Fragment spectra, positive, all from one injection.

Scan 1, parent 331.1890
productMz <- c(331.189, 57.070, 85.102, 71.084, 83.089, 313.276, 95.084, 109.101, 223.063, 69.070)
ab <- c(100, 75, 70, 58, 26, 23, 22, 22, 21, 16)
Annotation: Best ion formula, uncertain: C18H28NaO4+. Estimated probability 0.77. It comes off at 920 s.
Fragment ions: 57.070 C4H9+ | 69.070 C5H9+ | 71.084 C5H11+ | 85.102 C6H13+ | 331.189 C18H28NaO4+ (precursor)
Possible structures for C18H28O4 [M+Na]+ (probability): 0.22 5-O-Methylembelin, CCCCCCCCCCCC1=C(O)C(=O)C=C(OC)C1=O | 0.78 other

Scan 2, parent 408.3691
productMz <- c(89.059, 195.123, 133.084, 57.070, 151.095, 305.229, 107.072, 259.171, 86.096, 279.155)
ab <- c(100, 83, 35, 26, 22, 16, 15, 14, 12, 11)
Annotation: [M+NH4]+ of C22H46O5; a weak lead is 2-[2-[2-(2-tetradecoxyethoxy)ethoxy]ethoxy]ethanol, CCCCCCCCCCCCCCOCCOCCOCCOCCO or something close to it. Class: Organooxygen compounds. A better scan would help confirm this. Estimated probability 0.59. It comes off at 922 s.
Fragment ions: 57.070 C4H9+ | 107.072 C4H11O3+ | 195.123 C8H19O5+
Possible structures for C22H46O5 [M+NH4]+ (probability): 0.59 2-[2-[2-(2-tetradecoxyethoxy)ethoxy]ethoxy]ethanol, CCCCCCCCCCCCCCOCCOCCOCCOCCO | 0.41 other

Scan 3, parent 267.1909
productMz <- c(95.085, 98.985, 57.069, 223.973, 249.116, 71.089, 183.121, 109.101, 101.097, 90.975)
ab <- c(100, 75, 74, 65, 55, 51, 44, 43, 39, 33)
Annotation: Unknown. It comes off at 923 s.

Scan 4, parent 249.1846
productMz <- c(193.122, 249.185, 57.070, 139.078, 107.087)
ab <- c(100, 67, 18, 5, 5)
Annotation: [M+H]+ of C16H24O2, probably 3',5'-Bis(tert-butyl)-4'-hydroxyacetophenone, CC(=O)c1cc(C(C)(C)C)c(O)c(C(C)(C)C)c1. Estimated probability 0.75. It comes off at 923 s.
Fragment ions: 57.070 C4H9+ from *C(C)(C)C | 107.087 C8H11+ | 193.122 C12H17O2+ from *c1cc(C(C)=O)cc(C(C)(C)C)c1O | 249.185 C16H25O2+ (precursor)
Possible structures for C16H24O2 [M+H]+ (probability): 0.75 3',5'-Bis(tert-butyl)-4'-hydroxyacetophenone, CC(=O)c1cc(C(C)(C)C)c(O)c(C(C)(C)C)c1 | 0.03 1-(3,5-ditert-butyl-2-hydroxyphenyl)ethanone, CC(=O)c1cc(C(C)(C)C)cc(C(C)(C)C)c1O | 0.03 7-tert-butyl-2,2,8-trimethyl-3,4-dihydrochromen-6-ol, Cc1c2c(cc(O)c1C(C)(C)C)CCC(C)(C)O2 | 0.19 other

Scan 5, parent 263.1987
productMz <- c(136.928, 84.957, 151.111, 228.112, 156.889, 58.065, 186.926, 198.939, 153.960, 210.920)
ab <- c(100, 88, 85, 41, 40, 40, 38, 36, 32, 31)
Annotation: Unassigned. It comes off at 924 s.

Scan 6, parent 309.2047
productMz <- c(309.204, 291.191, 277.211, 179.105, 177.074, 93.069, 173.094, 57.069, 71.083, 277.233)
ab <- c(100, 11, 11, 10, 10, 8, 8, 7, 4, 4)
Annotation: Best ion formula, uncertain: C18H29O4+. This ion alone may not settle the call. It comes off at 925 s.

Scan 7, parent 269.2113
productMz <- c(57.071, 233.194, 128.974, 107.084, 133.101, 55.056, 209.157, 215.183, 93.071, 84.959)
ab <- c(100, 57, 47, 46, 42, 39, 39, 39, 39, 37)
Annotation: Best ion formula, uncertain: C16H29O3+. Estimated probability 0.83. It comes off at 927 s.
Fragment ions: 55.056 C4H7+ | 57.071 C4H9+ | 93.071 C7H9+ | 133.101 C10H13+ | 215.183 C16H23+ loss of 3 H2O
Possible structures for C16H28O3 [M+H]+ (probability): 0.14 COC(C)(C)CCCC(C)CC=CC(C)=CC(=O)O | 0.03 CC1(C)CCCC2(C)C1CCC1(OCCO1)C2CO | 0.83 other

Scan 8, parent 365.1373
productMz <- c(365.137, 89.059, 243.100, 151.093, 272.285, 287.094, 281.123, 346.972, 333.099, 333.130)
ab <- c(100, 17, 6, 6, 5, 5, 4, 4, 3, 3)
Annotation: Best ion formula, uncertain: C20H22NaO5+. This ion alone may not settle the call. It comes off at 927 s.

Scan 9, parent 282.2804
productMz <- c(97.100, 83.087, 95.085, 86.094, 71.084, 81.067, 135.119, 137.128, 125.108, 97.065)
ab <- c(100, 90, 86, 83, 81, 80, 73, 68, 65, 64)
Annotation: Ion formula C18H36NO+; adduct and structure open. It comes off at 930 s.

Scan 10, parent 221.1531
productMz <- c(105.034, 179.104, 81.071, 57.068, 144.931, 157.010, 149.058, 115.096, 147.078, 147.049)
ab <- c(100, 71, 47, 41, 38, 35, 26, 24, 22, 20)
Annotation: Ion formula C12H22NaO2+; adduct and structure open. This ion alone may not settle the call. It comes off at 931 s.

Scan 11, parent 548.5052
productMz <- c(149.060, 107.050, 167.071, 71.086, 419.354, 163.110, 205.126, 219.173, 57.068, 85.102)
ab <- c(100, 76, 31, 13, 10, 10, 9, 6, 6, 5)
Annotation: Likely Irganox 1076, CCCCCCCCCCCCCCCCCCOC(=O)CCc1cc(C(C)(C)C)c(O)c(C(C)(C)C)c1 or a close isomer (C35H62O3, [M+NH4]+). Class: Fatty Acyls. Estimated probability 0.81. It comes off at 931 s.
Fragment ions: 57.068 C4H9+ | 71.086 C5H11+ | 85.102 C6H13+ | 107.050 C7H7O+ | 149.060 C9H9O2+ | 167.071 C9H11O3+ | 219.173 C15H23O+ | 419.354 C27H47O3+
Possible structures for C35H62O3 [M+NH4]+ (probability): 0.81 Irganox 1076, CCCCCCCCCCCCCCCCCCOC(=O)CCc1cc(C(C)(C)C)c(O)c(C(C)(C)C)c1 | 0.19 other

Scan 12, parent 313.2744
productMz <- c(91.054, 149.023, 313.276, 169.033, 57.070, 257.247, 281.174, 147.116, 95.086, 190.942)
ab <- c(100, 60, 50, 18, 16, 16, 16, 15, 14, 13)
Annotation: Best ion formula, uncertain: C19H37O3+. Estimated probability 0.86. It comes off at 932 s.
Fragment ions: 57.070 C4H9+ | 91.054 C7H7+ | 95.086 C7H11+ | 147.116 C11H15+ | 257.247 C16H33O2+ loss of C3H4O | 313.276 C19H37O3+ (precursor)

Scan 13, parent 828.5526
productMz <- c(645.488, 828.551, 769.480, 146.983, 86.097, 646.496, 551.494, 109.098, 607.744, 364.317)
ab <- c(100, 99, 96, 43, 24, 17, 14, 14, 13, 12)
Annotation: Ion C46H80NNaO8P+, likely [M+Na]+ of C46H80NO8P; structure open. Estimated probability 0.75. It comes off at 933 s.
Fragment ions: 86.097 C5H12N+ | 769.480 C43H71NaO8P+ loss of C3H9N | 828.551 C46H80NNaO8P+ (precursor)

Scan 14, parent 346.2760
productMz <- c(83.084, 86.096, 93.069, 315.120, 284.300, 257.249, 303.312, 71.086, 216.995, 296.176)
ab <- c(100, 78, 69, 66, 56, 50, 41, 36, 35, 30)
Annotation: Best ion formula, uncertain: C22H36NO2+. A better scan would help confirm this. Some main peaks are unassigned, so the spectrum may be mixed. It comes off at 935 s.

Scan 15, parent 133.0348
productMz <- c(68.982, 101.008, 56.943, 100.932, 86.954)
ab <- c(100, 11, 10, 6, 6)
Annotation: Likely magnesium adduct ion: MgC3H9O4+. Estimated probability 0.74. It comes off at 936 s.

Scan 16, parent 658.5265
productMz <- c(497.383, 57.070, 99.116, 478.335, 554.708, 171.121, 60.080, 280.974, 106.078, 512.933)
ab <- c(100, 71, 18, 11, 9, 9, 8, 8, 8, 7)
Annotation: Best ion formula, uncertain: C37H72NO8+. Estimated probability 0.58. It comes off at 937 s.
Fragment ions: 57.070 C4H9+ | 99.116 C7H15+ | 478.335 C24H48NO8+ | 497.383 C29H53O6+
Possible structures for C37H68O8 [M+NH4]+ (probability): 0.43 CCCCC(CC)C(=O)OCC(COC(=O)C(CC)CCCC)(COC(=O)C(CC)CCCC)COC(=O)C(CC)CCCC | 0.57 other

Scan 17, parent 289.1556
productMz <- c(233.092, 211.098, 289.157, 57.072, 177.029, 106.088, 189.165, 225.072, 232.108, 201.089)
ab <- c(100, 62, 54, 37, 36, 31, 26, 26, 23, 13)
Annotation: Ion formula C12H27NaO4P+; adduct and structure open. This ion alone may not settle the call. It comes off at 938 s.

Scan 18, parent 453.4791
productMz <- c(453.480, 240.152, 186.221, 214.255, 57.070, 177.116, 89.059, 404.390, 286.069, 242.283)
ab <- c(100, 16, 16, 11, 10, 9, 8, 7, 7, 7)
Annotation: Ion formula C29H61N2O+; adduct and structure open. A better scan would help confirm this. It comes off at 939 s.

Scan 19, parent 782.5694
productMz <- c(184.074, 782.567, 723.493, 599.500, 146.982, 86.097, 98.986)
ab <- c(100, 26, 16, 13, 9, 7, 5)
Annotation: Best ion formula, uncertain: C42H82NNaO8P+. Estimated probability 0.64. It comes off at 939 s.
Fragment ions: 86.097 C5H12N+ | 146.982 C2H5NaO4P+ | 723.493 C39H73NaO8P+ loss of C3H9N | 782.567 C42H82NNaO8P+ (precursor)

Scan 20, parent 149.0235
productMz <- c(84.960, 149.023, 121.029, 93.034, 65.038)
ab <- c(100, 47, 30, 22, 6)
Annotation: Best ion formula, uncertain: C8H5O3+. It comes off at 940 s.

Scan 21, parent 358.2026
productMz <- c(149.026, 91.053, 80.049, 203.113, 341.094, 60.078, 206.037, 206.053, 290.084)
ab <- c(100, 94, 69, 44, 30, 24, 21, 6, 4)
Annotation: Best ion formula, uncertain: C21H28NO4+. A better scan would help confirm this. It comes off at 941 s.

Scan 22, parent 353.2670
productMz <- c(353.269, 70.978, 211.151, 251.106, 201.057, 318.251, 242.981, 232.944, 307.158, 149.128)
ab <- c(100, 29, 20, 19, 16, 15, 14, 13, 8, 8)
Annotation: Best ion formula, uncertain: C19H38NaO4+. This ion alone may not settle the call. It comes off at 943 s.

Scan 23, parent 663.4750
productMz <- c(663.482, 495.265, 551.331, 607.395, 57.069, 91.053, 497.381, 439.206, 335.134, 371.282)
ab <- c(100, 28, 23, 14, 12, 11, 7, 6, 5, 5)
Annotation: Best ion formula, uncertain: C37H68NaO8+. This ion alone may not settle the call. It comes off at 944 s.

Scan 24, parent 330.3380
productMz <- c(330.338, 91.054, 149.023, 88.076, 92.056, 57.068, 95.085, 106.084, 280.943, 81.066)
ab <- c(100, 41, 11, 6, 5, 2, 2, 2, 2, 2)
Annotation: Best ion formula, uncertain: C20H44NO2+. A better scan would help confirm this. It comes off at 945 s.

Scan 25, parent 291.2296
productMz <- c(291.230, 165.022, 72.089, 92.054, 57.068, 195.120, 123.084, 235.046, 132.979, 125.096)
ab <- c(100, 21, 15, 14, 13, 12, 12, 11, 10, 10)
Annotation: Ion formula C17H32NaO2+; adduct and structure open. This ion alone may not settle the call. It comes off at 945 s.

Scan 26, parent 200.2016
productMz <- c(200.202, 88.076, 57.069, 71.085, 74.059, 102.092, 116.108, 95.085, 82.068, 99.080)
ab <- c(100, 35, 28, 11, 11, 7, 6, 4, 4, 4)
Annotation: Likely Dodecanamide, CCCCCCCCCCCC(N)=O or a close isomer (C12H25NO, [M+H]+). Class: Fatty Acyls. Estimated probability 0.74. It comes off at 953 s.
Fragment ions: 57.069 C4H9+ | 71.085 C5H11+ | 74.059 C3H8NO+ | 88.076 C4H10NO+ | 95.085 C7H11+ | 99.080 C6H11O+ | 102.092 C5H12NO+ loss of C7H14 | 116.108 C6H14NO+ loss of C6H12 | 200.202 C12H26NO+ (precursor)
Possible structures for C12H25NO [M+H]+ (probability): 0.74 Dodecanamide, CCCCCCCCCCCC(N)=O | 0.26 other

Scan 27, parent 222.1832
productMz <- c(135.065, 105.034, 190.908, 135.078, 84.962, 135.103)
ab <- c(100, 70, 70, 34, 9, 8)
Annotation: Ion formula C12H25NNaO+; adduct and structure open. This ion alone may not settle the call. It comes off at 954 s.

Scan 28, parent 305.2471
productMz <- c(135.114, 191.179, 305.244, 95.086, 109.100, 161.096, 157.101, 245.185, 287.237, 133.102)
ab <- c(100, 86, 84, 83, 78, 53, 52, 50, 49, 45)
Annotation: Neutral losses: H2O to 287.237. It comes off at 958 s.

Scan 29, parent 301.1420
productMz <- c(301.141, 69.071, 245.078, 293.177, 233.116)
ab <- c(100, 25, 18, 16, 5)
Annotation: Best ion formula, uncertain: C16H22NaO4+. Estimated probability 0.83. It comes off at 960 s.
Fragment ions: 69.071 C5H9+ | 245.078 C12H14NaO4+ loss of C4H8 | 301.141 C16H22NaO4+ (precursor)
Possible structures for C16H22O4 [M+Na]+ (probability): 0.26 COc1cc(O)c(CC=C(C)C)c(O)c1C(=O)C(C)C | 0.10 COc1cc(O)c(C(=O)C(C)C)c(O)c1CC=C(C)C | 0.06 COc1cc2c(c(O)c1C(=O)C(C)C)CCC(C)(C)O2 | 0.58 other

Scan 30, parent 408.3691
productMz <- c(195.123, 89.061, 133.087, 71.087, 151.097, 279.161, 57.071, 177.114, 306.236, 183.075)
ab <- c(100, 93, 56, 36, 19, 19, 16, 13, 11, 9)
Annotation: Best ion formula, uncertain: C22H50NO5+. Estimated probability 0.51. It comes off at 962 s.
Fragment ions: 57.071 C4H9+ | 71.087 C5H11+ | 151.097 C6H15O4+ | 195.123 C8H19O5+
Possible structures for C22H46O5 [M+NH4]+ (probability): 0.38 2-[2-[2-(2-tetradecoxyethoxy)ethoxy]ethoxy]ethanol, CCCCCCCCCCCCCCOCCOCCOCCOCCO | 0.62 other

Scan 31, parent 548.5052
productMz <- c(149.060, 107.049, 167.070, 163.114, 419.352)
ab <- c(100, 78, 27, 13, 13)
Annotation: Likely Irganox 1076, CCCCCCCCCCCCCCCCCCOC(=O)CCc1cc(C(C)(C)C)c(O)c(C(C)(C)C)c1 or a close isomer (C35H62O3, [M+NH4]+). Estimated probability 0.82. It comes off at 963 s.
Fragment ions: 107.049 C7H7O+ | 149.060 C9H9O2+ | 167.070 C9H11O3+ | 419.352 C27H47O3+
Possible structures for C35H62O3 [M+NH4]+ (probability): 0.82 Irganox 1076, CCCCCCCCCCCCCCCCCCOC(=O)CCc1cc(C(C)(C)C)c(O)c(C(C)(C)C)c1 | 0.18 other

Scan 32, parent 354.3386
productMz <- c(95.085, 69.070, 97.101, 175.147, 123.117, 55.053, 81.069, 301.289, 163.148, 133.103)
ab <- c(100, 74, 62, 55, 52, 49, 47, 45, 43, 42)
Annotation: Ion formula C22H44NO2+; adduct and structure open. A better scan would help confirm this. Estimated probability 0.91. It comes off at 963 s.
Fragment ions: 55.053 C4H7+ | 69.070 C5H9+ | 81.069 C6H9+ | 95.085 C7H11+ | 97.101 C7H13+ | 123.117 C9H15+ | 133.103 C10H13+ | 163.148 C12H19+ | 175.147 C13H19+ | 301.289 C22H37+ loss of 2 H2O + NH3

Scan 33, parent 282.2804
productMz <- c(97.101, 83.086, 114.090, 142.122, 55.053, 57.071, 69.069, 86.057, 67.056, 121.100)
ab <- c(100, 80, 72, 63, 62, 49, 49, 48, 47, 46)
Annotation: Ion C18H36NO+, likely [M+H]+ of C18H35NO; structure open. It comes off at 964 s.

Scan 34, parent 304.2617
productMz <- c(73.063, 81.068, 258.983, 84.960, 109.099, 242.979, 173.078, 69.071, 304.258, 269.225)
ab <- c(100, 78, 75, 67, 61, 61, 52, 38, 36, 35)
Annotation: Ion formula C18H35NNaO+; adduct and structure open. This ion alone may not settle the call. It comes off at 965 s.

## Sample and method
Mass spectrometer: 6545 Q-TOF LC/MS
Run type: blank
Dataset: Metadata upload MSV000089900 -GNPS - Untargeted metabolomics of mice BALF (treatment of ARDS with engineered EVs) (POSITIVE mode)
